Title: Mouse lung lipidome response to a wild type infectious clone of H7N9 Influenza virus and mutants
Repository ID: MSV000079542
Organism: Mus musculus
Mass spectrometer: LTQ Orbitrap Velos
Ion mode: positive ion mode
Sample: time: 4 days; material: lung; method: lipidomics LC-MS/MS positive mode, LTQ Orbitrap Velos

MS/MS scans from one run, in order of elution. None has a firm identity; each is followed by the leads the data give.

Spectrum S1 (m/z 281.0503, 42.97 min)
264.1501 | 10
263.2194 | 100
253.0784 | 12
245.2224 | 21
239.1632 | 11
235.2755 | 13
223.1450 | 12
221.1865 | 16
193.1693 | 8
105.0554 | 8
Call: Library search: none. Formula: undetermined. By mass alone: 105.0554 C4H9O3+.

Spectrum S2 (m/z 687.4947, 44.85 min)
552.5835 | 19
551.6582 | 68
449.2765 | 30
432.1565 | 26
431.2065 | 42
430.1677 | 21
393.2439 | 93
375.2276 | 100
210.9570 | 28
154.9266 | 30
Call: Ion formula probably C40H67N2O7+.

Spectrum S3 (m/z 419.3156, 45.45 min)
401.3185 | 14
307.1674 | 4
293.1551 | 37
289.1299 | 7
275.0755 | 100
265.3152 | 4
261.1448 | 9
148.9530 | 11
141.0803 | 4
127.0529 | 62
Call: Ion formula C26H43O4+; adduct and structure open. A better scan would help confirm this. Some main peaks are unassigned, so the spectrum may be mixed.

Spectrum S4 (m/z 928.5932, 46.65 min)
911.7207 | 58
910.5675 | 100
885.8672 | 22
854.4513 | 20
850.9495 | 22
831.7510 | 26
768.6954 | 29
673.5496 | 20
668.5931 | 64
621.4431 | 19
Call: Ion formula probably C49H87NO13P+. Another ion of the same compound would help confirm this. Some main peaks are unassigned, so the spectrum may be mixed.

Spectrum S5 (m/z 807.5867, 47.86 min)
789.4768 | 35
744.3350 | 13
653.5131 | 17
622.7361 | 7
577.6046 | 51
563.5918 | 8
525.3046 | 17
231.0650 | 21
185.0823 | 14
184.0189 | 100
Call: Likely the lipid PC 34:2;O2 (C42H80NO10P, [M+NH4]+). A better scan would help confirm this. (p = 0.74).
Peak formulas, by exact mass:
577.6046: C38H77N2O+
231.0650: C13H11O4+

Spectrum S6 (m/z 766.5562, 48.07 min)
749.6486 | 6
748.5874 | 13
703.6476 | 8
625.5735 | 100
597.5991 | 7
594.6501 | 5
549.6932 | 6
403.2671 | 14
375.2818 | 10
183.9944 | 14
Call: Ion formula probably C40H81NO10P+. A better scan would help confirm this.

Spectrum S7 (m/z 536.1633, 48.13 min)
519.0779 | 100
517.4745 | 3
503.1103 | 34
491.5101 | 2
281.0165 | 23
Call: Reads as siloxane background ion. A better scan would help confirm this. (p = 0.93)

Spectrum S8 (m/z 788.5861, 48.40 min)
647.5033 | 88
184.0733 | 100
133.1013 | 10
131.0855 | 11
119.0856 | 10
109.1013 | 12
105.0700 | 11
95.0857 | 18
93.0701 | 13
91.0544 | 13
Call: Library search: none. Formula: undetermined. By mass alone: 133.1013 C10H13+, 131.0855 C10H11+, 119.0856 C9H11+, 109.1013 C8H13+, 105.0700 C8H9+, 95.0857 C7H11+, 93.0701 C7H9+, 91.0544 C7H7+.

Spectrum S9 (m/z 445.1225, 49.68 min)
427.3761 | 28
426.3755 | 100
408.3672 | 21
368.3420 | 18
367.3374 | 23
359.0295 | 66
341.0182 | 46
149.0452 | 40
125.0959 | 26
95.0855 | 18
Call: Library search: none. Formula: undetermined. By mass alone: 95.0855 C7H11+.

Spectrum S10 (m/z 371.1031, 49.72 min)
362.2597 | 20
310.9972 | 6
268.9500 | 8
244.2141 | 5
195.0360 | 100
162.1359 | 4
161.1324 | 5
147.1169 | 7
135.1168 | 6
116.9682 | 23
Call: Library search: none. Formula: undetermined. By mass alone: 161.1324 C12H17+, 147.1169 C11H15+, 135.1168 C10H15+.

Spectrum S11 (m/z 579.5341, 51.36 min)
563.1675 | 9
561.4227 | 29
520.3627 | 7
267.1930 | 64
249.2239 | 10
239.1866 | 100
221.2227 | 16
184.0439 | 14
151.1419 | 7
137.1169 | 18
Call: Ion formula C37H71O4+; adduct and structure open. A better scan would help confirm this.

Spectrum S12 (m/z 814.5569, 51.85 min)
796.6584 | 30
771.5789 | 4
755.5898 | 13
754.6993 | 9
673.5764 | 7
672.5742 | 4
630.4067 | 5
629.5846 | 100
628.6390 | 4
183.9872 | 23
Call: A weak lead: PS 36:0, C42H82NO10P, [M+Na]+. (p = 0.58).
Peak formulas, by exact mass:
673.5764: C41H78NaO5+
629.5846: C40H78NaO3+

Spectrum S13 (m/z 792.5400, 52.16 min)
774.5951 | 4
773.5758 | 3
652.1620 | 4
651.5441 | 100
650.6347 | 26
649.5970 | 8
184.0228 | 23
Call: Ion formula probably C45H77NO8P+. The selected precursor is its M+2 isotope peak.

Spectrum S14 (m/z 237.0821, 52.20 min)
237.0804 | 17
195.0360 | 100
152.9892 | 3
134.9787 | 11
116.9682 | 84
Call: Likely calcium adduct ion: CaC8H21O3S+. (p = 0.93)

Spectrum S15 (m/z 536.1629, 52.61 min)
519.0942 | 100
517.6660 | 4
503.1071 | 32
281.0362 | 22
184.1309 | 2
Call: Reads as siloxane background ion. A better scan would help confirm this. (p = 0.93)

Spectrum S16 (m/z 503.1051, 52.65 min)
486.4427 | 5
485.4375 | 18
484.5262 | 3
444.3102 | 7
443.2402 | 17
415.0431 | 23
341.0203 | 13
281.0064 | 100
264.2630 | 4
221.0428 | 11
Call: Reads as siloxane background ion. A better scan would help confirm this. (p = 0.93)

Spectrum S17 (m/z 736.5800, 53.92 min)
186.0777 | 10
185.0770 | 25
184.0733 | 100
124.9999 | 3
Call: A weak lead: PC O-32:0;O, C40H82NO8P, [M+H]+. (p = 0.83).
Peak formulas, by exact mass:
184.0733: C5H15NO4P+

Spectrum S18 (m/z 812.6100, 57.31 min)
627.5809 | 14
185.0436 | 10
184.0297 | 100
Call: Ion formula probably C46H85NO8P+. The selected precursor is its M+2 isotope peak.

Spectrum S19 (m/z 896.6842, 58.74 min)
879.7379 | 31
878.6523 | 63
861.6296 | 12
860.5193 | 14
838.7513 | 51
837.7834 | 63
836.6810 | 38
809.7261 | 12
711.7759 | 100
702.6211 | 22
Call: Ion formula probably C49H95NNaO11+. Another ion of the same compound would help confirm this. Some main peaks are unassigned, so the spectrum may be mixed.

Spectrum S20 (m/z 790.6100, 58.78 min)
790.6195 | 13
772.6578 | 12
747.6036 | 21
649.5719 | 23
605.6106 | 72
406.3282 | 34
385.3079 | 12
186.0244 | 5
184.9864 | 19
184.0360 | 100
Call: Ion formula probably C45H86NNaO6P+. Another ion of the same compound would help confirm this. (p = 0.52).
Peak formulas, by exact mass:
747.6036: C44H85NaO5P+ (loss of HNCO)
406.3282: C23H45NNaO3+
385.3079: C24H42NaO2+

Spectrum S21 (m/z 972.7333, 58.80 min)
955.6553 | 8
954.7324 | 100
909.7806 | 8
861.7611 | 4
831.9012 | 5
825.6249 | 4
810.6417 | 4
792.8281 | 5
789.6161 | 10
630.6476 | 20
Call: Ion formula probably C54H102NO13+.

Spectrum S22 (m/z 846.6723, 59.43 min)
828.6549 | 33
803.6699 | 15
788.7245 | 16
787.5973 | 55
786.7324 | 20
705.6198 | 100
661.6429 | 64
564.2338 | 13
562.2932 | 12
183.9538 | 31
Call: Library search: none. Formula: undetermined. Losses from the precursor: HNCO to 803.6699, C3H9N to 787.5973.

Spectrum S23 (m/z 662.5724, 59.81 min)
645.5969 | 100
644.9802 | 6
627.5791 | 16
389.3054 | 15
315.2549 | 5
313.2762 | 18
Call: Ion formula C41H76NO5+; adduct and structure open. A better scan would help confirm this. Some main peaks are unassigned, so the spectrum may be mixed.

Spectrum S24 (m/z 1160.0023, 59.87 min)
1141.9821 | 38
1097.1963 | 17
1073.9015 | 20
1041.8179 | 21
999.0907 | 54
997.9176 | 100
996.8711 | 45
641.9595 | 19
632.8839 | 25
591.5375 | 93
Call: Ion formula probably C70H136NaO10+. Another ion of the same compound would help confirm this.

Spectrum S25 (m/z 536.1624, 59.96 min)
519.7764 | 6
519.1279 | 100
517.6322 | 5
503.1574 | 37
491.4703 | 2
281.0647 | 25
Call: Reads as siloxane background ion. A better scan would help confirm this. (p = 0.93)

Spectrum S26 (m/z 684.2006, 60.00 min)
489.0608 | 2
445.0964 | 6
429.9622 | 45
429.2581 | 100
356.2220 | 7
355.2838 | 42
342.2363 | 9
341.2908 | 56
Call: Reads as siloxane background ion. A better scan would help confirm this. (p = 0.93)

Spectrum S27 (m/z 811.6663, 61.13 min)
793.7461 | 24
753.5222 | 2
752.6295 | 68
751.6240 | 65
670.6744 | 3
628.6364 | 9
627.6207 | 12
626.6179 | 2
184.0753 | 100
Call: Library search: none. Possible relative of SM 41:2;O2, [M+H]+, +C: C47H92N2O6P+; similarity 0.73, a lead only. Formula: undetermined.

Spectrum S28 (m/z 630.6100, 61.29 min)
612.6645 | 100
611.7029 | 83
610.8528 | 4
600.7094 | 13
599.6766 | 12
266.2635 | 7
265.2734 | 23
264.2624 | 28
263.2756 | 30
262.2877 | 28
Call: Ion formula probably C42H78NO2+. The selected precursor is its M+2 isotope peak.

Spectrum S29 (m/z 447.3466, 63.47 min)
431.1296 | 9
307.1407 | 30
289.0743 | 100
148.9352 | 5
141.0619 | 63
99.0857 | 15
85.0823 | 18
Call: Ion formula probably C28H47O4+. Some main peaks are unassigned, so the spectrum may be mixed.

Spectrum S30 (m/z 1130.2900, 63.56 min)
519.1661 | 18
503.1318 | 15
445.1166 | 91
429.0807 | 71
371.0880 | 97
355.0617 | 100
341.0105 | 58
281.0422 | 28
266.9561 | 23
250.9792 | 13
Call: Reads as siloxane background ion. A better scan would help confirm this. (p = 0.90)

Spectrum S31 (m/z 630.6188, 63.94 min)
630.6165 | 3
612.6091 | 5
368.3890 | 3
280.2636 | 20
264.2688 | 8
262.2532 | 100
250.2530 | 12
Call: A weak lead: Cer 42:2;O2, C42H81NO3, [M+H-H2O]+. (p = 0.65).
Peak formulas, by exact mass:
630.6165: C42H80NO2+ precursor
612.6091: C42H78NO+ (loss of H2O)
280.2636: C18H34NO+
264.2688: C18H34N+
262.2532: C18H32N+
250.2530: C17H32N+

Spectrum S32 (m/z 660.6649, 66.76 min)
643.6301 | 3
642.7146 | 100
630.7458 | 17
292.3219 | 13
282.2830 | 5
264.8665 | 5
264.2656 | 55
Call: Ion formula probably C44H86NO2+. Some main peaks are unassigned, so the spectrum may be mixed.

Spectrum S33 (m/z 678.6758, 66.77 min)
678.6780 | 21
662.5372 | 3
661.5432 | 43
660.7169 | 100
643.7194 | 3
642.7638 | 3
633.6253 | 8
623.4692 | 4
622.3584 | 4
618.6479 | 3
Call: Reads as inorganic or metal-containing ion. (p = 0.65)

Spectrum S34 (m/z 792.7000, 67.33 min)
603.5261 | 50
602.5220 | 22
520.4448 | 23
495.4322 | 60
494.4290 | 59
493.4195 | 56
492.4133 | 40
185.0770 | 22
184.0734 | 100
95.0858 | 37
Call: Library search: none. Formula: undetermined. By mass alone: 95.0858 C7H11+.
